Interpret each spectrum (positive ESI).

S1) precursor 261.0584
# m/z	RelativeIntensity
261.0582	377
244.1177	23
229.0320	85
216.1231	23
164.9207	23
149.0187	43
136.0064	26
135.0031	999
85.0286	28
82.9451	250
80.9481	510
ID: Ion formula probably C8H14NaO8+. Some main peaks are unassigned, so the spectrum may be mixed. RT 0.4 min.

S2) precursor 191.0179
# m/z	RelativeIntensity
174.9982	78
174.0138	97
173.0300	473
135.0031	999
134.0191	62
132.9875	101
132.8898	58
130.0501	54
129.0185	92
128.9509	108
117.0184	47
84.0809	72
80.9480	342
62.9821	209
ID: The ion is C5H4N4NaO3+. Another ion of the same compound would help confirm this. RT 0.4 min.

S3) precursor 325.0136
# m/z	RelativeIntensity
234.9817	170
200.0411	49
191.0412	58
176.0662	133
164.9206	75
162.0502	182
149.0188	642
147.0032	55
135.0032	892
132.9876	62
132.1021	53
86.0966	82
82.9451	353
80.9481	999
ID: By mass alone: 86.0966 C5H12N+. No formula scored well. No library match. RT 0.4 min.

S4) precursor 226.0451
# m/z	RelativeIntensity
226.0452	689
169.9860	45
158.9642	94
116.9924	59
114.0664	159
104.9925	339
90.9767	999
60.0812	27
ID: Reads as inorganic or metal-containing ion. RT 0.4 min.

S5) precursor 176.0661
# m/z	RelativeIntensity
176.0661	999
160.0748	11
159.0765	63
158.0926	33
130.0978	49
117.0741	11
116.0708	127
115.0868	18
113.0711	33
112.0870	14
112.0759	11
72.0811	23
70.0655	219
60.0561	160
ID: Ion formula probably C5H10N3O4+. Possibly formed in the source. RT 0.4 min.
Fragment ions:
m/z 70.0655 C4H8N+
m/z 72.0811 C4H10N+
m/z 176.0661 C5H10N3O4+ (precursor)

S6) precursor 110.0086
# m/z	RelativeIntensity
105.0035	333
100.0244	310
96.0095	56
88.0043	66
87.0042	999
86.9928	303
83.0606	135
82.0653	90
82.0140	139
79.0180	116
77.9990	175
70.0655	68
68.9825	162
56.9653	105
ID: Likely magnesium adduct ion: MgC3H4NO2+. RT 0.4 min.

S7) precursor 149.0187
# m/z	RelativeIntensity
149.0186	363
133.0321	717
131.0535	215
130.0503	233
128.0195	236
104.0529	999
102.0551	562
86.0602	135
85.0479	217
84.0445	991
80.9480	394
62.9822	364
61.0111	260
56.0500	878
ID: No formula scored well. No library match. RT 0.4 min.

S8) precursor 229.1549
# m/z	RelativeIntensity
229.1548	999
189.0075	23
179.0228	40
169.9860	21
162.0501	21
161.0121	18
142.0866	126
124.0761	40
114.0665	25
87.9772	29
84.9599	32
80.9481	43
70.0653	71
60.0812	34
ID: The ion is C11H21N2O3+. RT 0.4 min.

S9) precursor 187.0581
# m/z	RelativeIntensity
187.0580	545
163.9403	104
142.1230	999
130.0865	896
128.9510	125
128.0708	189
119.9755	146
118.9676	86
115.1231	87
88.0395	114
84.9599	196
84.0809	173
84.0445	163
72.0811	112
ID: By mass alone: 84.0445 C4H6NO+. No formula scored well. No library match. RT 0.4 min.

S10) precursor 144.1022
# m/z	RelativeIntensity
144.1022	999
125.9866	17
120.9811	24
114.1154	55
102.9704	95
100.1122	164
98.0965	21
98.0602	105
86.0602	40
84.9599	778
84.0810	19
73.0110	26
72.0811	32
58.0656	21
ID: Ion formula probably C7H14NO2+. RT 0.4 min.

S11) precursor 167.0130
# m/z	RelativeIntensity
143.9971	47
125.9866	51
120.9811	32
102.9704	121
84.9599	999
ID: Reads as inorganic or metal-containing ion. RT 0.4 min.

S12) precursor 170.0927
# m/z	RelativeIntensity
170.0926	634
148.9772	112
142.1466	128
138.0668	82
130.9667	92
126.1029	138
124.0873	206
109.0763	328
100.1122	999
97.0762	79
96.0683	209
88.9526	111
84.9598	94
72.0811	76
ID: The ion is C7H12N3O2+. RT 0.5 min.

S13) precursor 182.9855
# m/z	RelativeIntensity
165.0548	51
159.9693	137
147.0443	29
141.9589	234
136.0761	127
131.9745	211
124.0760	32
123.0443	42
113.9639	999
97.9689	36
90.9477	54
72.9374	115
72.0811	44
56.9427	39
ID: Reads as inorganic or metal-containing ion. RT 0.5 min.

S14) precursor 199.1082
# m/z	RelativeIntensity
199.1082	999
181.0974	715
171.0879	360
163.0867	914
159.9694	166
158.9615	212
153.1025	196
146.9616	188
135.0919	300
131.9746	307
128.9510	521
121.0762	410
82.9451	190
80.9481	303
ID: C9H15N2O3+; most likely C9H14N2O3 as [M+H]+. No structure assigned. RT 0.5 min.
Fragment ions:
m/z 121.0762 C7H9N2+
m/z 135.0919 C8H11N2+
m/z 153.1025 C8H13N2O+
m/z 163.0867 C9H11N2O+
m/z 181.0974 C9H13N2O2+
m/z 199.1082 C9H15N2O3+ (precursor)
Candidates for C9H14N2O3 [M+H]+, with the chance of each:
2-Methyl-3-(2',3',4'-trihydroxybutyl)pyrazine, Cc1nccnc1CC(O)C(O)CO: 25%
4-(6-methylpyrazin-2-yl)butane-1,2,3-triol, Cc1cncc(CC(O)C(O)CO)n1: 17%
none of these: 58%

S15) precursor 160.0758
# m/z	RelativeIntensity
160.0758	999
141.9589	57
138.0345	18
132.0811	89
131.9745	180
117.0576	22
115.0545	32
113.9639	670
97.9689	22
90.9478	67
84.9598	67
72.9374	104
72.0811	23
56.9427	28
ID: The ion is C10H10NO+. RT 0.5 min.

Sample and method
Species: Homo sapiens
Mass spectrometer: Q Exactive
Material: serum
Project: U19 T1000 Serum Untargeted Metabolomics
MassIVE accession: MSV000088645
